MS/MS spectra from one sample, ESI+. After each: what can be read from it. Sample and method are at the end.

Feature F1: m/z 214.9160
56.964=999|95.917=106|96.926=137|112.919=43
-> Reads as inorganic or metal-containing ion. Estimated probability 0.80. Observed at 0.3 min.

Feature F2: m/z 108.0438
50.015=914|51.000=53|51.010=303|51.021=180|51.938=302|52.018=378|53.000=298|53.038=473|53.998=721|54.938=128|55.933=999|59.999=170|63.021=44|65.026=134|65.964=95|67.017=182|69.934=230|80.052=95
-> Likely formula C6H5NO ([M+H]+, ion C6H6NO+). Estimated probability 0.81. Observed at 0.5 min.
Structure candidates for C6H5NO [M+H]+, most likely first: Pyridine-3-carbaldehyde, O=Cc1cccnc1 17%; something else 83%
Peak formulas, by exact mass: m/z 67.017 C4H3O+ loss of C2H3N; m/z 53.998 C2NO+ loss of C4H6; m/z 53.038 C4H5+ loss of C2HNO; m/z 52.018 C3H2N+ loss of C3H4O

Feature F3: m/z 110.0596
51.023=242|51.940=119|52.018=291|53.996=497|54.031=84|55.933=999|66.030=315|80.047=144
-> Likely formula C6H7NO ([M+H]+, ion C6H8NO+). Some main peaks are unassigned, so the spectrum may be mixed. Observed at 0.5 min.

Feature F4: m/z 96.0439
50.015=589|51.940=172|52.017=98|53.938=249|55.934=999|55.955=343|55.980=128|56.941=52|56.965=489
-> Tentative composition C5H6NO+. Some main peaks are unassigned, so the spectrum may be mixed. Observed at 0.5 min.

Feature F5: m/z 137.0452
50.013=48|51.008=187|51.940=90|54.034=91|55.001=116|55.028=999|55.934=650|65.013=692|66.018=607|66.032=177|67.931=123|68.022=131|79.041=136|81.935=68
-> Likely formula C5H4N4O ([M+H]+, ion C5H5N4O+). Observed at 0.5 min.

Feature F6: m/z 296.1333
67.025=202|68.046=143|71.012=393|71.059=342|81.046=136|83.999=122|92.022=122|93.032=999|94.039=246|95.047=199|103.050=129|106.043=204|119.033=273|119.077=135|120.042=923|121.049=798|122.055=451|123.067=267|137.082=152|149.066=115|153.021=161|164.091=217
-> [M+H]+ of C12H17N5O4, probably N6,N6-Dimethyladenosine, CN(C)c1ncnc2c1ncn2C1OC(CO)C(O)C1O. Estimated probability 0.73. Observed at 0.8 min.
Structure candidates for C12H17N5O4 [M+H]+, most likely first: N6,N6-Dimethyladenosine, CN(C)c1ncnc2c1ncn2C1OC(CO)C(O)C1O 73%; something else 27%
Peak formulas, by exact mass: m/z 164.091 C6H14NO4+; m/z 123.067 C5H7N4+; m/z 103.050 C3H7N2O2+; m/z 94.039 C4H4N3+; m/z 81.046 C4H5N2+; m/z 71.059 C3H7N2+; m/z 71.012 C3H3O2+

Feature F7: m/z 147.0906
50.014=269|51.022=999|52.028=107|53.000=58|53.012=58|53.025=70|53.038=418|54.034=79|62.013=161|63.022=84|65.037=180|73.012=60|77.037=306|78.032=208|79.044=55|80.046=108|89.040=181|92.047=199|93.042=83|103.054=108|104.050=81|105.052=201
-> Tentatively Dimethylbenzimidazole, Cc1cc2nc[nH]c2cc1C (C9H10N2, [M+H]+). Estimated probability 0.50. Observed at 0.8 min.
Structure candidates for C9H10N2 [M+H]+, most likely first: Dimethylbenzimidazole, Cc1cc2nc[nH]c2cc1C 50%; 1,3-Dimethylpyrrolo[1,2-a]pyrazine, Cc1cn2cccc2c(C)n1 6%; 3,4-Dimethylpyrrolo[1,2-a]pyrazine, Cc1ncc2cccn2c1C 5%; something else 39%
Peak formulas, by exact mass: m/z 104.050 C7H6N+ loss of C2H5N; m/z 103.054 C8H7+ loss of CH4N2; m/z 77.037 C6H5+ loss of C3H6N2; m/z 63.022 C5H3+ loss of C4H8N2; m/z 54.034 C3H4N+ loss of C6H7N; m/z 53.038 C4H5+ loss of C5H6N2; m/z 53.012 C2HN2+ loss of C7H10; m/z 51.022 C4H3+ loss of C5H8N2

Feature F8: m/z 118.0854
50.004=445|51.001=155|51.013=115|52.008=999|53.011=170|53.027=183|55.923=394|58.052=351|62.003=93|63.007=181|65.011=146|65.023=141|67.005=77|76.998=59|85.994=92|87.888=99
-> Tentative composition C5H12NO2+. This scan alone may not settle the call. Some main peaks are unassigned, so the spectrum may be mixed. Observed at 0.9 min.

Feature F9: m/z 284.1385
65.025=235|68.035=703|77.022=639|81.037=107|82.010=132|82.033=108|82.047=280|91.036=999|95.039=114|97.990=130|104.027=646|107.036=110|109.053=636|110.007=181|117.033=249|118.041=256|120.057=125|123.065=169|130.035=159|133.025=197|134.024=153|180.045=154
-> Composition C16H18N3O2+; not identified further. This scan alone may not settle the call. Some main peaks are unassigned, so the spectrum may be mixed. Observed at 0.9 min.

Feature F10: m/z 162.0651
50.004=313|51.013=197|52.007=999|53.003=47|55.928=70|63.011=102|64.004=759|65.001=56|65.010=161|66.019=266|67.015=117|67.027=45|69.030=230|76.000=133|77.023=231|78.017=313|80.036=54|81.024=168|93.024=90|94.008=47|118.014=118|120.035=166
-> Composition C8H8N3O+; not identified further. This scan alone may not settle the call. Some main peaks are unassigned, so the spectrum may be mixed. Observed at 0.9 min.

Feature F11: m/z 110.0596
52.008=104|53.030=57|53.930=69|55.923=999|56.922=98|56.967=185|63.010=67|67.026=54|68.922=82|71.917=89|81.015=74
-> Composition C6H8NO+; not identified further. Some main peaks are unassigned, so the spectrum may be mixed. Observed at 0.9 min.

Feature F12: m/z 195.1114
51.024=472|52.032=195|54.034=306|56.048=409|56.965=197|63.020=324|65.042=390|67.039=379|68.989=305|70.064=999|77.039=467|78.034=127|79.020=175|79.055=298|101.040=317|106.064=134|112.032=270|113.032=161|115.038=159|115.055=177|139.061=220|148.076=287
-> Tentative composition C10H15N2O2+. Estimated probability 0.60. Observed at 1.0 min.
Peak formulas, by exact mass: m/z 148.076 C9H10NO+ loss of CH5NO; m/z 115.055 C9H7+ loss of CH8N2O2; m/z 106.064 C7H8N+ loss of C3H7NO2; m/z 101.040 C8H5+ loss of C2H10N2O2; m/z 79.055 C6H7+; m/z 78.034 C5H4N+; m/z 77.039 C6H5+; m/z 70.064 C4H8N+; m/z 56.048 C3H6N+; m/z 54.034 C3H4N+; m/z 51.024 C4H3+

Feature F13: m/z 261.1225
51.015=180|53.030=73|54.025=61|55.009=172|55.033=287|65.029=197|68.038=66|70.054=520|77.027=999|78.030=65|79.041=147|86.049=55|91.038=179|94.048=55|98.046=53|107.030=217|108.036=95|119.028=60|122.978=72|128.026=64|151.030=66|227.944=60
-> Composition C14H17N2O3+; not identified further. This scan alone may not settle the call. Some main peaks are unassigned, so the spectrum may be mixed. Observed at 1.0 min.

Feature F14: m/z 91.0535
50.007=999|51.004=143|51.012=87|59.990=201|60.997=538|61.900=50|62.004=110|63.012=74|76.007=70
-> Tentative composition C7H7+. This scan alone may not settle the call. Some main peaks are unassigned, so the spectrum may be mixed. Observed at 1.0 min.

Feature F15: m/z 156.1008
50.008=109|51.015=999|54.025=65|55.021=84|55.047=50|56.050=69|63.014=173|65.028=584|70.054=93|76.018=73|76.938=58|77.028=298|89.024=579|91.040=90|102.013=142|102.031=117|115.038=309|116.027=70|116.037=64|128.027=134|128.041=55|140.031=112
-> Tentative composition C8H14NO2+. This scan alone may not settle the call. Some main peaks are unassigned, so the spectrum may be mixed. Observed at 1.0 min.

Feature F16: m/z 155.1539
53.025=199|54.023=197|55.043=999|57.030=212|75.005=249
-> Likely formula C9H18N2 ([M+H]+, ion C9H19N2+). This scan alone may not settle the call. Estimated probability 0.79. Observed at 1.0 min.
Structure candidates for C9H18N2 [M+H]+, most likely first: 4,5-dipropyl-4,5-dihydro-1H-imidazole, CCCC1N=CNC1CCC 9%; 3-heptan-4-yl-3-methyldiazirine, CCCC(CCC)C1(C)N=N1 3%; something else 88%

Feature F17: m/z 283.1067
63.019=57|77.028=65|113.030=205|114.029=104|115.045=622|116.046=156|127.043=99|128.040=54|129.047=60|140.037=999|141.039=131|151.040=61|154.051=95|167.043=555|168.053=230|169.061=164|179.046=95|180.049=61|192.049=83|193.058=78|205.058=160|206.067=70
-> Likely formula C16H14N2O3 ([M+H]+, ion C16H15N2O3+). This scan alone may not settle the call. Estimated probability 0.90. Observed at 1.1 min.
Peak formulas, by exact mass: m/z 205.058 C10H9N2O3+ loss of C6H6; m/z 169.061 C7H9N2O3+; m/z 167.043 C7H7N2O3+

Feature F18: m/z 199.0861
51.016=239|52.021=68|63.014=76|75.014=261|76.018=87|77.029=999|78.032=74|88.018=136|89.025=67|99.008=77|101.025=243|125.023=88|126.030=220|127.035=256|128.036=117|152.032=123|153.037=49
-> Composition C12H11N2O+; not identified further. This scan alone may not settle the call. Some main peaks are unassigned, so the spectrum may be mixed. Observed at 1.1 min.

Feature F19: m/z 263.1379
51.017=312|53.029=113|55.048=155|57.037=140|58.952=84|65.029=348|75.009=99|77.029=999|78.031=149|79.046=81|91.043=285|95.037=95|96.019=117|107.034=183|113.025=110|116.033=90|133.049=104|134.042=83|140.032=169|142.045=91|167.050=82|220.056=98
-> Composition C14H19N2O3+; not identified further. This scan alone may not settle the call. Some main peaks are unassigned, so the spectrum may be mixed. Observed at 1.1 min.

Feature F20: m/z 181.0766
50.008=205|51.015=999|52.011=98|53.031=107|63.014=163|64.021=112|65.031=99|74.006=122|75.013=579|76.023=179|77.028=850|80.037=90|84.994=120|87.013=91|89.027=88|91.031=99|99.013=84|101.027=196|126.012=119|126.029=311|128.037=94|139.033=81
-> Composition C12H9N2+; not identified further. This scan alone may not settle the call. Some main peaks are unassigned, so the spectrum may be mixed. Observed at 1.1 min.

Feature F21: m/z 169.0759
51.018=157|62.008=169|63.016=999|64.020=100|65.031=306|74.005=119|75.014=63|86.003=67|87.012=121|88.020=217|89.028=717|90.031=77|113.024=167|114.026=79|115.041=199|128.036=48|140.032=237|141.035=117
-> Composition C11H9N2+; not identified further. This scan alone may not settle the call. Some main peaks are unassigned, so the spectrum may be mixed. Observed at 1.1 min.

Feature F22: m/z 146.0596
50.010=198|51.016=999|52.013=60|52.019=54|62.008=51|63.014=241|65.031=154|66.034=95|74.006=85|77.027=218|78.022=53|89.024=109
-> Composition C9H8NO+; not identified further. Some main peaks are unassigned, so the spectrum may be mixed. Observed at 1.1 min.

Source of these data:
Organism or sample type: Antarctic bacteria
Mass spectrometer: Agilent QTOF
Preparation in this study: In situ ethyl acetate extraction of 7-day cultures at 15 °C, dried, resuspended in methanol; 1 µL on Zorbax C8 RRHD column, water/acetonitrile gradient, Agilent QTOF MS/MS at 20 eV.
Treatment: sodium nitroprusside (SNP)
Medium: M2
Title: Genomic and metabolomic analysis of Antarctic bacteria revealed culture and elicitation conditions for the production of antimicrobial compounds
